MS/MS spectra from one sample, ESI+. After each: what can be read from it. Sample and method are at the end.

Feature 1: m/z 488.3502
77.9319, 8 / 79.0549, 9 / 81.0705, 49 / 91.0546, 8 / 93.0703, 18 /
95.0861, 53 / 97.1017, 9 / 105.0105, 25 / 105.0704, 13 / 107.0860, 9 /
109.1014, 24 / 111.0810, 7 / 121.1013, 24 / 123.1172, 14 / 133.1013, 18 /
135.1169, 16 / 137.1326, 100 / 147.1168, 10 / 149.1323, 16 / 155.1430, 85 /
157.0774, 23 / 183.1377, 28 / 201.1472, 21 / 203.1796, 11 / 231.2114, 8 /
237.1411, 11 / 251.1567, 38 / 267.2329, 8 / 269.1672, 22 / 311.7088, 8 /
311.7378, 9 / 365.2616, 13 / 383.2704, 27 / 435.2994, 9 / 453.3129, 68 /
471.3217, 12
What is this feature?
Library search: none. No confident formula. Small ions: 147.1168 C11H15+, 137.1326 C10H17+, 135.1169 C10H15+, 123.1172 C9H15+, 111.0810 C7H11O+, 109.1014 C8H13+, 107.0860 C8H11+, 105.0704 C8H9+, 97.1017 C7H13+, 95.0861 C7H11+, 93.0703 C7H9+, 91.0546 C7H7+, 81.0705 C6H9+, 79.0549 C6H7+. Retention 761 s.

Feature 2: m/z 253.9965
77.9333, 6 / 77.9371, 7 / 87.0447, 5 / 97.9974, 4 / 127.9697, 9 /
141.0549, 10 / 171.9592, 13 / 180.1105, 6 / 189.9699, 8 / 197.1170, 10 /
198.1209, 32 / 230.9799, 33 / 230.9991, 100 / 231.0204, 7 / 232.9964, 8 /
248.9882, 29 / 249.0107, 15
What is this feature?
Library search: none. No confident formula. Small ions: 87.0447 C4H7O2+. Retention 742 s.

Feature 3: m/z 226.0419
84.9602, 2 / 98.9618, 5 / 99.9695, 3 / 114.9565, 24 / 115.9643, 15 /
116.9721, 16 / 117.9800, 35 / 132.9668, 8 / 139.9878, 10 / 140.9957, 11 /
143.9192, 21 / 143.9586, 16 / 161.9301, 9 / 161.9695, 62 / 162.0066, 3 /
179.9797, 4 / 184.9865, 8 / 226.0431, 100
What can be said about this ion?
Likely inorganic or metal-containing ion. Estimated probability 0.80. Retention 743 s.

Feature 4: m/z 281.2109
79.0549, 12 C6H7+ / 81.0342, 11 C5H5O+ / 81.0705, 20 C6H9+ / 83.0862, 8 C6H11+ / 91.0548, 9 C7H7+ /
93.0704, 24 C7H9+ / 95.0494, 7 C6H7O+ / 95.0860, 49 C7H11+ / 105.0703, 13 C8H9+ / 107.0859, 26 C8H11+ /
109.1015, 17 C8H13+ / 119.0858, 19 C9H11+ / 121.1015, 25 / 123.0806, 62 C8H11O+ / 125.0964, 15 C8H13O+ /
131.0857, 8 C10H11+ / 133.1013, 30 / 135.0798, 7 / 135.1170, 19 C10H15+ / 137.0965, 7 C9H13O+ /
143.0856, 10 C11H11+ / 145.1008, 7 / 147.1170, 14 C11H15+ / 149.1320, 7 C11H17+ / 157.1006, 7 /
161.0955, 6 / 169.1005, 6 / 171.1167, 21 / 189.1635, 9 C14H21+ / 197.1332, 9 C15H17+ /
203.1270, 12 / 203.1793, 12 C15H23+ / 213.1639, 15 C16H21+ / 231.1740, 10 / 249.1848, 100 C16H25O2+ /
263.1802, 12
Best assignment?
A weak lead: FA 16:3;O methyl ester, C17H28O3, [M+H]+. Estimated probability 0.70. Retention 751 s.

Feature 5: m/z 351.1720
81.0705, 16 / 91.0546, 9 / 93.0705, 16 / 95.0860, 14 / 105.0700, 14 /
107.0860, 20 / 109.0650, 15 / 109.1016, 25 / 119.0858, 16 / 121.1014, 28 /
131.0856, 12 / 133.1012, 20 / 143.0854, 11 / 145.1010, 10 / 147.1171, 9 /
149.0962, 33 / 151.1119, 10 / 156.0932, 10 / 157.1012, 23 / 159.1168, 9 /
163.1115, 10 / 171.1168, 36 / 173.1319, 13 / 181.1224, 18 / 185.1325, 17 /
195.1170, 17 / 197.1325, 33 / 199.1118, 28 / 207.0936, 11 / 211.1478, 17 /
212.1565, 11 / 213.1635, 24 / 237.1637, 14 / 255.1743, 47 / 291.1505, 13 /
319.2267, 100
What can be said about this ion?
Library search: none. No confident formula. Small ions: 171.1168 C13H15+, 159.1168 C12H15+, 157.1012 C12H13+, 151.1119 C10H15O+, 149.0962 C10H13O+, 147.1171 C11H15+, 143.0854 C11H11+, 131.0856 C10H11+, 119.0858 C9H11+, 109.1016 C8H13+, 109.0650 C7H9O+, 107.0860 C8H11+, 105.0700 C8H9+, 95.0860 C7H11+, 93.0705 C7H9+, 91.0546 C7H7+, 81.0705 C6H9+. Retention 748 s.

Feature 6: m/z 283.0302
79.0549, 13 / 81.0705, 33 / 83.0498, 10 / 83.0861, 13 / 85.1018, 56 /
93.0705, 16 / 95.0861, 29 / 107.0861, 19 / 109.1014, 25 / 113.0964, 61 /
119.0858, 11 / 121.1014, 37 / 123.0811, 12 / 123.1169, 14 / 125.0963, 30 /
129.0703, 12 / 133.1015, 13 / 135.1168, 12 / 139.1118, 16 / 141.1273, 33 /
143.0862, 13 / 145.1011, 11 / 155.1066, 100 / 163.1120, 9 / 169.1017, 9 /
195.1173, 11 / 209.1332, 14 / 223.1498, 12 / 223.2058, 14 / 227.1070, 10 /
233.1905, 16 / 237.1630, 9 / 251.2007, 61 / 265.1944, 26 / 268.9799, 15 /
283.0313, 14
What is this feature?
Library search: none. No confident formula. Small ions: 81.0705 C6H9+, 79.0549 C6H7+. Retention 746 s.

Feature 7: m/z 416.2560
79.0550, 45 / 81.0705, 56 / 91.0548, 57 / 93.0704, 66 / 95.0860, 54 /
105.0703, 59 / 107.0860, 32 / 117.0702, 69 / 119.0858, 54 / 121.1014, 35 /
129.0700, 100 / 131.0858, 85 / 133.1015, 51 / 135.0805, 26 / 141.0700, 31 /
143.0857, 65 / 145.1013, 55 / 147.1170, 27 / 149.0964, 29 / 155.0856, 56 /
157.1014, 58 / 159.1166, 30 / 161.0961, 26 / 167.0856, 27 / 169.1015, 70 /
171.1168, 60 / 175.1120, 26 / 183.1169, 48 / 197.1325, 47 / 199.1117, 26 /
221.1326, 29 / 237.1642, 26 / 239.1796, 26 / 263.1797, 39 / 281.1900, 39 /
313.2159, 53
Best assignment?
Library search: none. Ranked ion formulas (unconfirmed): C21H39NO5P+ 0.27. Small ions: 171.1168 C13H15+, 169.1015 C13H13+, 157.1014 C12H13+, 155.0856 C12H11+, 149.0964 C10H13O+, 147.1170 C11H15+, 143.0857 C11H11+, 141.0700 C11H9+, 135.0805 C9H11O+, 131.0858 C10H11+, 129.0700 C10H9+, 119.0858 C9H11+, 117.0702 C9H9+, 107.0860 C8H11+, 105.0703 C8H9+, 95.0860 C7H11+, 93.0704 C7H9+, 91.0548 C7H7+, 81.0705 C6H9+, 79.0550 C6H7+. Commonly read as 91.0548 (benzyl or tropylium), though other structures fit. Retention 762 s.

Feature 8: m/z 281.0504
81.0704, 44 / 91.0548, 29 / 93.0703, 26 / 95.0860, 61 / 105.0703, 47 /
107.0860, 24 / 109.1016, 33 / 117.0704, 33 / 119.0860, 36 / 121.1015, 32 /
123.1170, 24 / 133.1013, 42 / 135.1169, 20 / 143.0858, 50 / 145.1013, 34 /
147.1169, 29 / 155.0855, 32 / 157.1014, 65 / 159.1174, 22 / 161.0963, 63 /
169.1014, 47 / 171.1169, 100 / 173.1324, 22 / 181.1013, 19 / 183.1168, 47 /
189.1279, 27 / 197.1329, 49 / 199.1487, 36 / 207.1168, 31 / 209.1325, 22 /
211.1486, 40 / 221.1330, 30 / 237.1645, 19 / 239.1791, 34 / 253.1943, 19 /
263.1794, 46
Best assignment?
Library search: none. No confident formula. Retention 767 s.

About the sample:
Source given for the study: environmental samples
Mass spectrometer: Q Exactive
Preparation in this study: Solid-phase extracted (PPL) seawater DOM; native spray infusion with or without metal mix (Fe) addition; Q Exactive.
Study design: Surface seawater dissolved organic matter extracts from the California Current Ecosystem were analysed by native electrospray mass spectrometry. Extracts were measured with and without addition of a metal mix to study metal-binding functional metabolomics.
Setting: California Current Ecosystem surface seawater
Treatment: metal mix added
Method: native electrospray, Q Exactive
Material: surface seawater DOM (PPL extract)
Title: CCE 2017 Functional Metabolomics II (Native Spray - Metal Addition)
